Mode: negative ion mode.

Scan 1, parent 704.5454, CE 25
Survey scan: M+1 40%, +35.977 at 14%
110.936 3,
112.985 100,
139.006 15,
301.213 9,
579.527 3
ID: Ion formula probably C40H75NNaO7-. Another ion of the same compound would help confirm this. It comes off at 11.2 min.
Assigned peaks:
112.985: C2H2NaO4-

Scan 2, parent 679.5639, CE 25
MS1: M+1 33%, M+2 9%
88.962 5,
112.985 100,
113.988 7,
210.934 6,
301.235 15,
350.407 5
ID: Reads as inorganic or metal-containing ion. It comes off at 11.3 min.

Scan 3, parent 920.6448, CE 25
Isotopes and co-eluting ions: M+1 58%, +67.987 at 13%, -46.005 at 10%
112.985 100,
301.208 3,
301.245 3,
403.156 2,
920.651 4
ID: Ion formula probably C50H91NNaO12-. Another ion of the same compound would help confirm this. It comes off at 11.3 min.
Assigned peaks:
112.985: C2H2NaO4-
920.651: precursor

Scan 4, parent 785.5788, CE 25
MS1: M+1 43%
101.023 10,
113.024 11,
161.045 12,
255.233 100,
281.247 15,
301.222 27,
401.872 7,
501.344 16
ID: Ion formula probably C44H81O11-. It comes off at 11.3 min.
Assigned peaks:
113.024: C5H5O3-
161.045: C6H9O5-
255.233: C16H31O2-
501.344: C27H49O8-

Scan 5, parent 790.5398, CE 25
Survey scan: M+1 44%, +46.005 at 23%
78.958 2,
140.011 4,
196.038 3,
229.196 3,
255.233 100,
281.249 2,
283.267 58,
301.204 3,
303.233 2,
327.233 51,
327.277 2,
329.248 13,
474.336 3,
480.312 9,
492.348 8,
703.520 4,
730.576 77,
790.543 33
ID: Ion formula probably C45H77NO8P-. The call may need more than this one scan. It comes off at 11.3 min.
Assigned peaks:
140.011: C2H7NO4P-
255.233: C16H31O2-
327.233: C22H31O2-
329.248: C22H33O2-
480.312: C30H42NO4-
492.348: C32H46NO3-
790.543: precursor
Chance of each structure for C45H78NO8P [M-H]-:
PE-NMe2(16:0/22:6(4Z,7Z,10Z,13Z,16Z,19Z)), CCC=CCC=CCC=CCC=CCC=CCC=CCCC(=O)OC(COC(=O)CCCCCCCCCCCCCCC)COP(=O)(O)OCCN(C)C (0.16)
PE-NMe2(22:6(4Z,7Z,10Z,13Z,16Z,19Z)/16:0), CCC=CCC=CCC=CCC=CCC=CCC=CCCC(=O)OCC(COP(=O)(O)OCCN(C)C)OC(=O)CCCCCCCCCCCCCCC (0.12)
not listed (0.72)

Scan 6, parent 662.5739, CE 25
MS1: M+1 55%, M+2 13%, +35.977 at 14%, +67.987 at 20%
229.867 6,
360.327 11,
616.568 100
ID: Ion formula probably C41H76NO5-. Class: Sphingolipids. It comes off at 11.4 min.
Assigned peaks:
360.327: C24H42NO-
616.568: C40H74NO3- (loss of CH2O2)

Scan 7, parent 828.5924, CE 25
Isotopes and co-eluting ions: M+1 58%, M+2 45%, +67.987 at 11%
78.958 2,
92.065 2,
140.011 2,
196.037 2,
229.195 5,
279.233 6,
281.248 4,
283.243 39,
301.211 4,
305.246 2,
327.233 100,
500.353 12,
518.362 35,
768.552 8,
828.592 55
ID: Tentatively the lipid PE O-44:8 (C49H84NO7P, [M-H]-). It comes off at 11.4 min.
Assigned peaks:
229.195: C17H25-
279.233: C18H31O2-
281.248: C18H33O2-
283.243: C21H31-
327.233: C22H31O2-
518.362: C27H53NO6P-
828.592: precursor

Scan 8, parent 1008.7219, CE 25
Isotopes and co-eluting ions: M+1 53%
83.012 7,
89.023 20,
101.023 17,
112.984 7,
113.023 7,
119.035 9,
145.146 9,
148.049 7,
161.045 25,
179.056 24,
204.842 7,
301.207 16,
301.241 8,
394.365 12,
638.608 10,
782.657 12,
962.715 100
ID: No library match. Formula: undetermined. Neutral losses: CH2O2 to 962.715. It comes off at 11.4 min.

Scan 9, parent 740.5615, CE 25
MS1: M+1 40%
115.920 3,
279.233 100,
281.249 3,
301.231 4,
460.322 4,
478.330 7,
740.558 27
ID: Ion formula probably C42H79NO7P-. It comes off at 11.5 min.
Assigned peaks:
279.233: C18H31O2-
478.330: C24H49NO6P-
740.558: precursor

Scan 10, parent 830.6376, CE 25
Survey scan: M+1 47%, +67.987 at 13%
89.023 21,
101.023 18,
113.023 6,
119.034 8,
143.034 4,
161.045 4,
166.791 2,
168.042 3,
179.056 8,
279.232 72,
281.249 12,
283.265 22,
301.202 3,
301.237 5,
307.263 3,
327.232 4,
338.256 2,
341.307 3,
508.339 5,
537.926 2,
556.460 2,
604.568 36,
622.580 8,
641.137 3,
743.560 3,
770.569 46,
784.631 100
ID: Ion formula probably C46H88NO11-. It comes off at 11.5 min.
Assigned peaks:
119.034: C4H7O4-
161.045: C6H9O5-
179.056: C6H11O6-
279.232: C18H31O2-
281.249: C18H33O2-
301.237: C17H33O4-
327.232: C22H31O2-
604.568: C39H74NO3-
784.631: C45H86NO9- (loss of CH2O2)

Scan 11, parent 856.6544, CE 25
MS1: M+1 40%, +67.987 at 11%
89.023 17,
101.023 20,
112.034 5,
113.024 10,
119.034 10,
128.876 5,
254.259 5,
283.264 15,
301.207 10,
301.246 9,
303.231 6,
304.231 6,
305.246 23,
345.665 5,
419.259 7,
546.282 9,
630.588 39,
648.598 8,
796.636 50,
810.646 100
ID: Ion formula probably C48H90NO11-. It comes off at 11.6 min.

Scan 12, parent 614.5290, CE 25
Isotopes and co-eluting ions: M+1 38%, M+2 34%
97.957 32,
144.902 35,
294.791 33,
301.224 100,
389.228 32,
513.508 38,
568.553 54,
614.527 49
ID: Reads as inorganic or metal-containing ion. It comes off at 11.7 min.

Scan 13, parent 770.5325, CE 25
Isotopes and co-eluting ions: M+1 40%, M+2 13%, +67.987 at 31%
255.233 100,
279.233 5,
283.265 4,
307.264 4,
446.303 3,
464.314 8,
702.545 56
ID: Probably PE O-34:1, C39H78NO7P, as [M-H+HCOONa]-. Another ion of the same compound would help confirm this. It comes off at 11.7 min.
Assigned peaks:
255.233: C16H31O2-
279.233: C18H31O2-
283.265: C18H35O2-
307.264: C20H35O2-
464.314: C23H47NO6P-
702.545: C39H77NO7P- (loss of CHNaO2)

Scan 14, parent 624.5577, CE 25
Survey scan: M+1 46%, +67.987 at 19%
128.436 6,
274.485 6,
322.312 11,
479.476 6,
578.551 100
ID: Ion formula C38H74NO5-; adduct and structure open. It comes off at 11.7 min.
Assigned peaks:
578.551: C37H72NO3- (loss of CH2O2)

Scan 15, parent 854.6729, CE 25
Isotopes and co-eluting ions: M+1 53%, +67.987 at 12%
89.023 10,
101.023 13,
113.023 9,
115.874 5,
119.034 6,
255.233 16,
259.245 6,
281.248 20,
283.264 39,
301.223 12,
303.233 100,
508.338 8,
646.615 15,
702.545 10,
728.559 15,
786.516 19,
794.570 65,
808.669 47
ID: Ion formula probably C49H92NO10-. Another ion of the same compound would help confirm this. It comes off at 11.8 min.
Assigned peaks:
101.023: C4H5O3-
113.023: C5H5O3-
255.233: C16H31O2-
281.248: C18H33O2-
283.264: C18H35O2-
303.233: C20H31O2-
646.615: C42H80NO3-

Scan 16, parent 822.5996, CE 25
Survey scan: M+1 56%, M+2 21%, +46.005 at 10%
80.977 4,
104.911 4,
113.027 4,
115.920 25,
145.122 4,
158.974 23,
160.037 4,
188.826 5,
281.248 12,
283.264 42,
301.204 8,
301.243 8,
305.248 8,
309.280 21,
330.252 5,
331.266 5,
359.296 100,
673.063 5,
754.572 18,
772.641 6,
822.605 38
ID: C47H85NO8P-; most likely C47H86NO8P as [M-H]-. No structure assigned. Class: Glycerophospholipids. A better scan would help confirm this. It comes off at 11.8 min.
Assigned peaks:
281.248: C18H33O2-
283.264: C18H35O2-
305.248: C20H33O2-
309.280: C20H37O2-
359.296: C24H39O2-
822.605: precursor

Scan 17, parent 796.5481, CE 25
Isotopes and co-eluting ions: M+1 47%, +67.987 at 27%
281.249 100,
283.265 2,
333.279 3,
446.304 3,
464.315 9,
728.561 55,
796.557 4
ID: Probably PE O-36:2, C41H80NO7P, as [M-H+HCOONa]-. Another ion of the same compound would help confirm this. It comes off at 11.8 min.
Assigned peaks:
281.249: C18H33O2-
464.315: C23H47NO6P-
728.561: C41H79NO7P- (loss of CHNaO2)

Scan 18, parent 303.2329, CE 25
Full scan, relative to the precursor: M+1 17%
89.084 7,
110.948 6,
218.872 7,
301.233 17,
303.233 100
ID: Ion formula probably C20H31O2-. A better scan would help confirm this. It comes off at 11.9 min.

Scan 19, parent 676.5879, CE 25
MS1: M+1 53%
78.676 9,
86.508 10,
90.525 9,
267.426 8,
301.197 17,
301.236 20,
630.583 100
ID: Ion formula probably C42H78NO5-. A better scan would help confirm this. It comes off at 11.9 min.
Assigned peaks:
630.583: C41H76NO3- (loss of CH2O2)

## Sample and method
Source: Mus musculus
Instrument: Thermo Q Exactive Plus Orbitrap
Time: 3 h NAC
Method: negative mode, reversed phase C18
Material: liver
Genotype: wild type
Treatment: 24 h fasting then N-acetylcysteine
Sample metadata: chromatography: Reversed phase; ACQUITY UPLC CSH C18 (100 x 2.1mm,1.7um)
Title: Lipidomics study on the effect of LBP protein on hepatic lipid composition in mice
